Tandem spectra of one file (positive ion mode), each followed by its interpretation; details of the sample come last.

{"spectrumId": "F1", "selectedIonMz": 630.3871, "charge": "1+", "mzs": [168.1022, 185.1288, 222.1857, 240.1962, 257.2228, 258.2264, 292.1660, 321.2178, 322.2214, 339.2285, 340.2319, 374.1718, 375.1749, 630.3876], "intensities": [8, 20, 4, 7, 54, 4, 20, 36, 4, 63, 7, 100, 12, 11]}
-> Unassigned. Elutes at 5.1 min.

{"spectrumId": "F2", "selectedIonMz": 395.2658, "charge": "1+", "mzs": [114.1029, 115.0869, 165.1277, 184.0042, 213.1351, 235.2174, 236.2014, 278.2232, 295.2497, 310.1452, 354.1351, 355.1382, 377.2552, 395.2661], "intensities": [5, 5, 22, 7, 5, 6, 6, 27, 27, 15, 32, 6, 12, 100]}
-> Ion C20H35N4O4+, likely [M+H]+ of C20H34N4O4; structure open. Estimated probability 0.92. Elutes at 5.1 min.
Annotated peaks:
- m/z 395.2661 precursor
- m/z 377.2552 C20H33N4O3+ loss of H2O
- m/z 295.2497 C16H31N4O+
- m/z 278.2232 C16H28N3O+
- m/z 236.2014 C15H26NO+
- m/z 235.2174 C15H27N2+
- m/z 213.1351 C9H17N4O2+
- m/z 165.1277 C11H17O+
- m/z 115.0869 C5H11N2O+
- m/z 114.1029 C5H12N3+

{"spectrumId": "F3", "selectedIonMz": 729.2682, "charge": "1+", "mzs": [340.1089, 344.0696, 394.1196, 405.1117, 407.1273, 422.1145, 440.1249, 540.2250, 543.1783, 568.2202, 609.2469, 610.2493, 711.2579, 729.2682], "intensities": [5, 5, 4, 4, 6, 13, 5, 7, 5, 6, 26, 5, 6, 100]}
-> Neutral losses: H2O to 711.2579. Candidate ion formulas, none certain: C27H45N4O19+ (score 0.36, explains 100%). Elutes at 4.7 min.

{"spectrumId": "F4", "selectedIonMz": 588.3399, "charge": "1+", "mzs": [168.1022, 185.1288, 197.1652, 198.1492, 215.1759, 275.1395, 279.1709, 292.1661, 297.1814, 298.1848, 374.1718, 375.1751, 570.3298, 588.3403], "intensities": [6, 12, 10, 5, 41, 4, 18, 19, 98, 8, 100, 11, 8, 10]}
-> Ion C30H46N5O7+, likely [M+H]+ of C30H45N5O7; structure open. Estimated probability 0.86. Elutes at 4.5 min.
Annotated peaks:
- m/z 588.3403 precursor
- m/z 570.3298 C30H44N5O6+ loss of H2O
- m/z 374.1718 C19H24N3O5+
- m/z 297.1814 C15H25N2O4+
- m/z 292.1661 C15H22N3O3+
- m/z 279.1709 C15H23N2O3+
- m/z 215.1759 C11H23N2O2+
- m/z 198.1492 C11H20NO2+
- m/z 197.1652 C11H21N2O+
- m/z 185.1288 C9H17N2O2+
- m/z 168.1022 C9H14NO2+

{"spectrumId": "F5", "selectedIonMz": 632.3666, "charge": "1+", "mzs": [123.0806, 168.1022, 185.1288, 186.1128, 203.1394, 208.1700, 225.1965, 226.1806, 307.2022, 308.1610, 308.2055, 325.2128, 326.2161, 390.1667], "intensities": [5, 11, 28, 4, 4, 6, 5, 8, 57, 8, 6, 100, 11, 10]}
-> Best ion formula, uncertain: C32H50N5O8+. A better scan would help confirm this. Estimated probability 0.69. Elutes at 5.0 min.
Chance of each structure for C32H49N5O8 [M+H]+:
- 9% Phototemtide B, CCCC1CC(=O)NCC(=O)NC(C(C)C)C(=O)NC(Cc2ccccc2)C(=O)NC(C(C)O)C(=O)NC(C(C)CC)C(=O)O1
- 4% CC(C)CC(NC(=O)C(NO)C(C)C)C(=O)NC(Cc1ccccc1)C(=O)C(=O)C=CC(CCC(N)=O)NC(=O)OC(C)(C)C
- 87% something else
Annotated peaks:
- m/z 390.1667 C19H24N3O6+
- m/z 325.2128 C17H29N2O4+
- m/z 308.1610 C15H22N3O4+
- m/z 307.2022 C17H27N2O3+
- m/z 226.1806 C13H24NO2+
- m/z 225.1965 C13H25N2O+
- m/z 208.1700 C13H22NO+
- m/z 185.1288 C9H17N2O2+
- m/z 168.1022 C9H14NO2+
- m/z 123.0806 C8H11O+

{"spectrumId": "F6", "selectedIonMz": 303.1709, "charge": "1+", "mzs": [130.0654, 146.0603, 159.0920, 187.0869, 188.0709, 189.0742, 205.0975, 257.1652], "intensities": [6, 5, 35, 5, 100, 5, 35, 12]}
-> Ion C17H23N2O3+, likely [M+H]+ of C17H22N2O3; structure open. Likely class: Carboxylic acids and derivatives. Estimated probability 0.98. Elutes at 5.1 min.
Chance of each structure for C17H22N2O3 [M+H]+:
- 9% 2-(hexanoylamino)-3-(1H-indol-3-yl)propanoic acid, CCCCCC(=O)NC(Cc1c[nH]c2ccccc12)C(=O)O (in silico)
- 8% 3-(1H-indol-3-yl)-2-(3-methylpentanoylamino)propanoic acid, CCC(C)CC(=O)NC(Cc1c[nH]c2ccccc12)C(=O)O
- 7% CC(C)C(C)C(=O)NC(Cc1c[nH]c2ccccc12)C(=O)O
- 76% something else
Annotated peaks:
- m/z 257.1652 C16H21N2O+ loss of CH2O2
- m/z 205.0975 C11H13N2O2+ loss of C6H10O
- m/z 188.0709 C11H10NO2+
- m/z 187.0869 C11H11N2O+
- m/z 159.0920 C10H11N2+
- m/z 146.0603 C9H8NO+
- m/z 130.0654 C9H8N+

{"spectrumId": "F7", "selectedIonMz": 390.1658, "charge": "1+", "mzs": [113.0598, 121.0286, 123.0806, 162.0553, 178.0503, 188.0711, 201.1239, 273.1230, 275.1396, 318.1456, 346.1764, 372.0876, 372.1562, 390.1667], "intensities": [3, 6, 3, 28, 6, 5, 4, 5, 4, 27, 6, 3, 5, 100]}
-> Best ion formula, uncertain: C19H24N3O6+. Estimated probability 0.84. Elutes at 4.7 min.
Annotated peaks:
- m/z 390.1667 precursor
- m/z 372.1562 C19H22N3O5+ loss of H2O
- m/z 346.1764 C18H24N3O4+ loss of CO2
- m/z 318.1456 C16H20N3O4+ loss of C3H4O2
- m/z 275.1396 C15H19N2O3+
- m/z 273.1230 C15H17N2O3+
- m/z 201.1239 C9H17N2O3+
- m/z 188.0711 C11H10NO2+
- m/z 178.0503 C9H8NO3+
- m/z 162.0553 C9H8NO2+
- m/z 123.0806 C8H11O+
- m/z 121.0286 C7H5O2+
- m/z 113.0598 C6H9O2+

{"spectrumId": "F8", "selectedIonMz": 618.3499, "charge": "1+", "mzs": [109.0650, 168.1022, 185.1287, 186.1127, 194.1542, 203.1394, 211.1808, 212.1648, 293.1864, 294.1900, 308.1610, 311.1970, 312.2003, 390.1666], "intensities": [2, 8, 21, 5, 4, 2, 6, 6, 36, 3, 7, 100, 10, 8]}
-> Best ion formula, uncertain: C31H48N5O8+. Estimated probability 0.51. Elutes at 4.7 min.
Annotated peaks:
- m/z 390.1666 C19H24N3O6+
- m/z 311.1970 C16H27N2O4+
- m/z 308.1610 C15H22N3O4+
- m/z 293.1864 C16H25N2O3+
- m/z 212.1648 C12H22NO2+
- m/z 211.1808 C12H23N2O+
- m/z 186.1127 C9H16NO3+
- m/z 185.1287 C9H17N2O2+
- m/z 168.1022 C9H14NO2+

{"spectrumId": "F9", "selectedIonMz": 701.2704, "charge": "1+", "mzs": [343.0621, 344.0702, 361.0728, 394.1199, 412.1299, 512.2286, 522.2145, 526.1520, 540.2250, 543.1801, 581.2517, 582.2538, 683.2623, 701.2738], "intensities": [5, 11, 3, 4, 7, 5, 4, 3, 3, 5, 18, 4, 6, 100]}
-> Neutral losses: H2O to 683.2623. Candidate ion formulas, none certain: C35H42FN2O12+ (score 0.77, explains 100%); C38H41N2O11+ (score 0.18, explains 95%). Top candidate: [M+H]+ of C35H41FN2O12. Assuming C35H42FN2O12+: fragment formulas: 683.2623 C35H40FN2O11+, 526.1520 C27H25FNO9+, 361.0728 C18H14FO7+. Elutes at 4.6 min.

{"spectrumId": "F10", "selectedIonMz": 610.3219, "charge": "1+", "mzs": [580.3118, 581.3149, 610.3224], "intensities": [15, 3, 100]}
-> Best ion formula, uncertain: C30H45N5NaO7+. Estimated probability 0.83. Elutes at 4.5 min.
Annotated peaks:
- m/z 610.3224 precursor
- m/z 580.3118 C29H43N5NaO6+ loss of CH2O

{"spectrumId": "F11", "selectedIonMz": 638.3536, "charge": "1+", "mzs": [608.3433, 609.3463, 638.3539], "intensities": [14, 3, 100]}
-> Best ion formula, uncertain: C32H49N5NaO7+. Another ion of the same compound would help confirm this. Estimated probability 0.89. Elutes at 4.8 min.
Annotated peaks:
- m/z 638.3539 precursor
- m/z 608.3433 C31H47N5NaO6+ loss of CH2O

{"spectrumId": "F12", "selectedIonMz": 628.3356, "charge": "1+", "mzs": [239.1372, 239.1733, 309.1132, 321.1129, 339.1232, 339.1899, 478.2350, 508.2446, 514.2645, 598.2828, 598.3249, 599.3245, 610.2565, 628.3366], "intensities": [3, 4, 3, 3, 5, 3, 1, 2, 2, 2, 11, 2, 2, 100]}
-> Neutral losses: CH2O to 598.3249. Elutes at 4.4 min.

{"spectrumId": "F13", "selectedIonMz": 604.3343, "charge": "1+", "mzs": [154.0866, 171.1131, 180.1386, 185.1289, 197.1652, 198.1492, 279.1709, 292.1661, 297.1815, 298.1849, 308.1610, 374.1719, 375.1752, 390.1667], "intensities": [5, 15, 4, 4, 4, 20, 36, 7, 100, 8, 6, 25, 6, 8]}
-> Ion C30H46N5O8+, likely [M+H]+ of C30H45N5O8; structure open. Another ion of the same compound would help confirm this. Estimated probability 0.90. Elutes at 4.5 min.
Annotated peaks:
- m/z 390.1667 C19H24N3O6+
- m/z 374.1719 C19H24N3O5+
- m/z 308.1610 C15H22N3O4+
- m/z 297.1815 C15H25N2O4+
- m/z 292.1661 C15H22N3O3+
- m/z 279.1709 C15H23N2O3+
- m/z 198.1492 C11H20NO2+
- m/z 197.1652 C11H21N2O+
- m/z 180.1386 C11H18NO+
- m/z 171.1131 C8H15N2O2+
- m/z 154.0866 C8H12NO2+

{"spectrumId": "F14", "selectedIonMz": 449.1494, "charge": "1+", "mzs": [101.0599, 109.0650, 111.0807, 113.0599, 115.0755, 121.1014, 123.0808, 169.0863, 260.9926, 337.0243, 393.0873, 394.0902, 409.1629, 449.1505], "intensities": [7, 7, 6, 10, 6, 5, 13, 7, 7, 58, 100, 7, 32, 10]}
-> Neutral losses: C4H8 to 393.0873. Low-mass fragments fit 123.0808 C8H11O+, 115.0755 C6H11O2+, 113.0599 C6H9O2+, 111.0807 C7H11O+, 109.0650 C7H9O+, 101.0599 C5H9O2+. Elutes at 5.8 min.

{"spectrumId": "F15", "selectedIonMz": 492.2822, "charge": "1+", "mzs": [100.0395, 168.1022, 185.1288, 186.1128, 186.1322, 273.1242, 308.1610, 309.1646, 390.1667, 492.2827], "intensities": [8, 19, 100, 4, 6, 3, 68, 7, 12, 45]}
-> Low-mass fragments fit 100.0395 C4H6NO2+. Elutes at 4.7 min.

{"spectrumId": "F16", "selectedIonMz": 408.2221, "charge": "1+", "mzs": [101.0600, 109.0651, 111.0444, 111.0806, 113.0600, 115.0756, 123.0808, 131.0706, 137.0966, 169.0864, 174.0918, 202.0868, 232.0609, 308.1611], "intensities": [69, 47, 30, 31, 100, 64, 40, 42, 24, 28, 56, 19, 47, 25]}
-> Best ion formula, uncertain: C18H34NO9+. Estimated probability 0.76. Elutes at 4.6 min.
Annotated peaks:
- m/z 308.1611 C17H24O5+•
- m/z 202.0868 C12H12NO2+
- m/z 174.0918 C11H12NO+
- m/z 169.0864 C9H13O3+
- m/z 137.0966 C9H13O+
- m/z 131.0706 C6H11O3+
- m/z 123.0808 C8H11O+
- m/z 115.0756 C6H11O2+
- m/z 113.0600 C6H9O2+
- m/z 111.0806 C7H11O+
- m/z 111.0444 C6H7O2+
- m/z 109.0651 C7H9O+
- m/z 101.0600 C5H9O2+

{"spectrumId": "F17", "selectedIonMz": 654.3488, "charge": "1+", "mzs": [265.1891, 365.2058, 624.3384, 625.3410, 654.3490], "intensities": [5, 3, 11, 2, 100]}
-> Best ion formula, uncertain: C32H49N5NaO8+. Estimated probability 0.57. Elutes at 4.9 min.
Annotated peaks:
- m/z 654.3490 precursor
- m/z 624.3384 C31H47N5NaO7+ loss of CH2O
- m/z 265.1891 C13H26N2NaO2+

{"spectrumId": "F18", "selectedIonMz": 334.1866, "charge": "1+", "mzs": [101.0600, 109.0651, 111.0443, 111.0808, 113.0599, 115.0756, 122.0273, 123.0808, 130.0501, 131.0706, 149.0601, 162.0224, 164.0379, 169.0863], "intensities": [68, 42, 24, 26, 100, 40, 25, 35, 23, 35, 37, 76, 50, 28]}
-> Best ion formula, uncertain: C15H28NO7+. Estimated probability 0.88. Elutes at 4.5 min.
Annotated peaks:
- m/z 169.0863 C9H13O3+
- m/z 149.0601 C9H9O2+
- m/z 131.0706 C6H11O3+
- m/z 123.0808 C8H11O+
- m/z 115.0756 C6H11O2+
- m/z 113.0599 C6H9O2+
- m/z 111.0808 C7H11O+
- m/z 111.0443 C6H7O2+
- m/z 109.0651 C7H9O+
- m/z 101.0600 C5H9O2+

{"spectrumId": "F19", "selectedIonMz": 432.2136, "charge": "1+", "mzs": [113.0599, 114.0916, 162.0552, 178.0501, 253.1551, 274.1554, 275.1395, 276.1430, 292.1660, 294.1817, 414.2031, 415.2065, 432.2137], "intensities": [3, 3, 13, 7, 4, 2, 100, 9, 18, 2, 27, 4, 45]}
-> Ion C22H30N3O6+, likely [M+H]+ of C22H29N3O6; structure open. Estimated probability 0.87. Elutes at 4.8 min.
Annotated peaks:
- m/z 432.2137 precursor
- m/z 414.2031 C22H28N3O5+ loss of H2O
- m/z 292.1660 C15H22N3O3+
- m/z 275.1395 C15H19N2O3+
- m/z 178.0501 C9H8NO3+
- m/z 162.0552 C9H8NO2+

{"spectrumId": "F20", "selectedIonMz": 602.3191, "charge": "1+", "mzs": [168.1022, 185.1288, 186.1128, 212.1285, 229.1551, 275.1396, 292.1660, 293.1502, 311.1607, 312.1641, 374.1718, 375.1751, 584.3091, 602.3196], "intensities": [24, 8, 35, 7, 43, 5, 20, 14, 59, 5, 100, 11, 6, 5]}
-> Ion C30H44N5O8+, likely [M+H]+ of C30H43N5O8; structure open. Estimated probability 0.84. Elutes at 4.4 min.
Annotated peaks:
- m/z 602.3196 precursor
- m/z 584.3091 C30H42N5O7+ loss of H2O
- m/z 374.1718 C19H24N3O5+
- m/z 311.1607 C15H23N2O5+
- m/z 293.1502 C15H21N2O4+
- m/z 292.1660 C15H22N3O3+
- m/z 275.1396 C15H19N2O3+
- m/z 229.1551 C11H21N2O3+
- m/z 212.1285 C11H18NO3+
- m/z 186.1128 C9H16NO3+
- m/z 185.1288 C9H17N2O2+
- m/z 168.1022 C9H14NO2+

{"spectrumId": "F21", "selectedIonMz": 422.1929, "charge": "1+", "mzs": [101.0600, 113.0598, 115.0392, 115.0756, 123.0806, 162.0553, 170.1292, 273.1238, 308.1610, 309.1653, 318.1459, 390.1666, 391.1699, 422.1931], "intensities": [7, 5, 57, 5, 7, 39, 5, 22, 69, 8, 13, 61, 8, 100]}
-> Ion C20H28N3O7+, likely [M+H]+ of C20H27N3O7; structure open. Likely class: Carboxylic acids and derivatives. Estimated probability 0.84. Elutes at 4.8 min.
Annotated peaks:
- m/z 422.1931 precursor
- m/z 390.1666 C19H24N3O6+ loss of CH4O
- m/z 318.1459 C16H20N3O4+
- m/z 308.1610 C15H22N3O4+
- m/z 273.1238 C15H17N2O3+
- m/z 170.1292 C8H16N3O+
- m/z 162.0553 C9H8NO2+
- m/z 123.0806 C8H11O+
- m/z 115.0756 C6H11O2+
- m/z 115.0392 C5H7O3+
- m/z 113.0598 C6H9O2+
- m/z 101.0600 C5H9O2+

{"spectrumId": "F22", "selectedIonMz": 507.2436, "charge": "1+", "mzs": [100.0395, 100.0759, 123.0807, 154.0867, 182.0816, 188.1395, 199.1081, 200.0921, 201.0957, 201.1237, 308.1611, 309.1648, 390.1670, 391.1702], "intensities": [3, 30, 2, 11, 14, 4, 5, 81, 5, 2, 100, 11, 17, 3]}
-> Low-mass fragments fit 154.0867 C8H12NO2+, 100.0759 C5H10NO+. Elutes at 4.4 min.

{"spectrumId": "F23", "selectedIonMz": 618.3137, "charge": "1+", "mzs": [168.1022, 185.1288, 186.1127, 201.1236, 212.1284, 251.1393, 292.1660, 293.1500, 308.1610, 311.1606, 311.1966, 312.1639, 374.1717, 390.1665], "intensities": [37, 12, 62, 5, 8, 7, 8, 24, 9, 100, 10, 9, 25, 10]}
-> Ion C30H44N5O9+, likely [M+H]+ of C30H43N5O9; structure open. Estimated probability 0.82. Elutes at 4.5 min.
Annotated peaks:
- m/z 390.1665 C19H24N3O6+
- m/z 374.1717 C19H24N3O5+
- m/z 311.1966 C16H27N2O4+
- m/z 311.1606 C15H23N2O5+
- m/z 308.1610 C15H22N3O4+
- m/z 293.1500 C15H21N2O4+
- m/z 292.1660 C15H22N3O3+
- m/z 251.1393 C13H19N2O3+
- m/z 212.1284 C11H18NO3+
- m/z 201.1236 C9H17N2O3+
- m/z 186.1127 C9H16NO3+
- m/z 185.1288 C9H17N2O2+
- m/z 168.1022 C9H14NO2+

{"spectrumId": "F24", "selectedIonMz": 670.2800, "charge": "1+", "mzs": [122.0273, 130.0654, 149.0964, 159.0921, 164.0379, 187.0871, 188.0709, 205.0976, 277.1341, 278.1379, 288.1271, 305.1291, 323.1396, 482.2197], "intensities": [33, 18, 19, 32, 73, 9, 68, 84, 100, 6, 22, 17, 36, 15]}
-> Low-mass fragments fit 159.0921 C10H11N2+, 149.0964 C10H13O+, 130.0654 C9H8N+. Elutes at 4.8 min.

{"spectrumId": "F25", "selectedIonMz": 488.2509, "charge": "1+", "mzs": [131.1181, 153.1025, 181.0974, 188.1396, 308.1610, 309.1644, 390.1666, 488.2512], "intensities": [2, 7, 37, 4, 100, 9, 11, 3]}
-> Low-mass fragments fit 153.1025 C8H13N2O+. Candidate ion formulas, none certain: C24H34N5O6+ (score 0.13, explains 97%). Elutes at 4.6 min.

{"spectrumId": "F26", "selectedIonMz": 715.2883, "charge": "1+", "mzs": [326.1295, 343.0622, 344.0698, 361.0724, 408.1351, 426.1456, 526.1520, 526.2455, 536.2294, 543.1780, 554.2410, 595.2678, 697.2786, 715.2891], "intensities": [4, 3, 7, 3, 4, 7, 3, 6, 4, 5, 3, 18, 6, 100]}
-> Neutral losses: H2O to 697.2786. Candidate ion formulas, none certain: C39H43N2O11+ (score 0.14, explains 100%). Elutes at 4.8 min.

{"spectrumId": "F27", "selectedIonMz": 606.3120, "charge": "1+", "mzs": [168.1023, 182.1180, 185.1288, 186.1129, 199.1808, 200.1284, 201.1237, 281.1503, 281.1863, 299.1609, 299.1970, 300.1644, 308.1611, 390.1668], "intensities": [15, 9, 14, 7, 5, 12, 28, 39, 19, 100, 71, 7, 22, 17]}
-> Ion C29H44N5O9+, likely [M+H]+ of C29H43N5O9; structure open. Likely class: Carboxylic acids and derivatives. Estimated probability 0.83. Elutes at 4.4 min.
Annotated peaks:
- m/z 390.1668 C19H24N3O6+
- m/z 308.1611 C15H22N3O4+
- m/z 299.1970 C15H27N2O4+
- m/z 299.1609 C14H23N2O5+
- m/z 281.1863 C15H25N2O3+
- m/z 281.1503 C14H21N2O4+
- m/z 201.1237 C9H17N2O3+
- m/z 200.1284 C10H18NO3+
- m/z 199.1808 C11H23N2O+
- m/z 186.1129 C9H16NO3+
- m/z 185.1288 C9H17N2O2+
- m/z 182.1180 C10H16NO2+
- m/z 168.1023 C9H14NO2+

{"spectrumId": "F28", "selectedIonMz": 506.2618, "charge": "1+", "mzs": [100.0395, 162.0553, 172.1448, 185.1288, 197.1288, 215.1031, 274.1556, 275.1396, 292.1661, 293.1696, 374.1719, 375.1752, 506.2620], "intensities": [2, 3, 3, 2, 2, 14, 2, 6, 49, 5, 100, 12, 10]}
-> No confident match or formula. Elutes at 5.0 min.

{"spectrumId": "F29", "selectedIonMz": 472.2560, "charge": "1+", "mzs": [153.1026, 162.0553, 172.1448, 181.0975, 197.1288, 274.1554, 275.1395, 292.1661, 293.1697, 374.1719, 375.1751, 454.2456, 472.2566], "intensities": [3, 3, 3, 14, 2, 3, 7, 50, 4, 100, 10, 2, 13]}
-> Not annotated. Elutes at 4.5 min.

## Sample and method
Species: Streptomyces sp.
MS platform: Q Exactive
Run details: medium: ISP-2 agar; method: C18 reversed phase, positive mode DDA, Q Exactive; time: 14 days; material: culture extract; extract: methanol
Title: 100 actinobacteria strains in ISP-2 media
